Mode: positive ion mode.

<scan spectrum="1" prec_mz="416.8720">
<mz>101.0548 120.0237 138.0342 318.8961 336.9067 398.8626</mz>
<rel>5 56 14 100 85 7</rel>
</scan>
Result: Reads as inorganic or metal-containing ion. Elutes at 8.7 min.

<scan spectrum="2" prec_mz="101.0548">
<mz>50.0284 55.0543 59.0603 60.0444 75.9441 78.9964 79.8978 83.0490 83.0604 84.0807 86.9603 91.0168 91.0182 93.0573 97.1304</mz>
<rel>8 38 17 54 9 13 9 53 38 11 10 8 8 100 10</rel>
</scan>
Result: No confident match or formula. Elutes at 8.7 min.

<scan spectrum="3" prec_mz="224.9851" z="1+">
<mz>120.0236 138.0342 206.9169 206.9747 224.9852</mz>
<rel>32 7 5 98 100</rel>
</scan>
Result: Reads as inorganic or metal-containing ion. Elutes at 8.7 min.

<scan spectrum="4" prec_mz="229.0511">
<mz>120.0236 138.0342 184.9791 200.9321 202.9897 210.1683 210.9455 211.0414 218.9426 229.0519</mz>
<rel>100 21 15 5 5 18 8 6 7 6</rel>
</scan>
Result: Formula candidates: C10H13O4S+, score 0.10. Elutes at 8.8 min.

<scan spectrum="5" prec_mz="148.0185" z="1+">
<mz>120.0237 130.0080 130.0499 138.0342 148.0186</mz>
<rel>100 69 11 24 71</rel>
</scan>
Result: Losses from the precursor: H2O to 130.0080, CO to 120.0237. Elutes at 8.9 min.

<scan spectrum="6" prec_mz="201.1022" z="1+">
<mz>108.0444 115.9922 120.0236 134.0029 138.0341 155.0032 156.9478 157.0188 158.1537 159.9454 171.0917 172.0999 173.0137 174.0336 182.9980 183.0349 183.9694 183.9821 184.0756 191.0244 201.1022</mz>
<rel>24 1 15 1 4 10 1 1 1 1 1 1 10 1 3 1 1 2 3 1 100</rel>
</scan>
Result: Ion formula probably C12H13N2O+. This spectrum alone may not be enough to confirm it. Elutes at 9.2 min.

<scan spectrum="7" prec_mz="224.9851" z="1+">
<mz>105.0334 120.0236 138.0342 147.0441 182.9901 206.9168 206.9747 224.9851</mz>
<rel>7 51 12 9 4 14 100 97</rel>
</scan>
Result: Reads as inorganic or metal-containing ion. Elutes at 9.3 min.

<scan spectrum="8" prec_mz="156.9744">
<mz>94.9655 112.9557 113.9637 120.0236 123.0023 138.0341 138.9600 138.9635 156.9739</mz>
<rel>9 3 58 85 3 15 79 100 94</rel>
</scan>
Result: Reads as inorganic or metal-containing ion. Elutes at 9.6 min.

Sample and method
Source given for the study: environmental samples
Instrument: LTQ Orbitrap Velos Pro
Treatment: DBNPA biocide
Microcosm type: biotic
Health: hydraulic fracturing impacted
Setting: Alex Branch stream
Time: day 14
Material: stream water
Project: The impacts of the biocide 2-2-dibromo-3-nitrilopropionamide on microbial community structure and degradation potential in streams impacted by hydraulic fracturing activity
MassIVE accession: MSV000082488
